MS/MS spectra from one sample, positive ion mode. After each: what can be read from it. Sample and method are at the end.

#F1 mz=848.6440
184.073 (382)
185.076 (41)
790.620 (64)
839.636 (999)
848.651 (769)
Ion formula probably C48H90NNaO7P+. What was isolated is the M+2 isotope of that ion. RT 456 s.

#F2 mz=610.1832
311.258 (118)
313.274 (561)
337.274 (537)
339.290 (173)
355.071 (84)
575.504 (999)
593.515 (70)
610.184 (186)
Reads as siloxane background ion. This scan alone may not settle the call. Confidence 0.93. RT 457 s.

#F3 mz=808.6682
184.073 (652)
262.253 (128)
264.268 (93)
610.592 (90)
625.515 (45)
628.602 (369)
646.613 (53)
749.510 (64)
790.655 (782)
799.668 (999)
Neutral losses: H2O to 790.655, C6H12O6 to 628.602. RT 455 s.

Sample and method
Organism: Mus musculus
Time: 10 months
Treatment: maternal control diet plus BPA
Material: plasma
Data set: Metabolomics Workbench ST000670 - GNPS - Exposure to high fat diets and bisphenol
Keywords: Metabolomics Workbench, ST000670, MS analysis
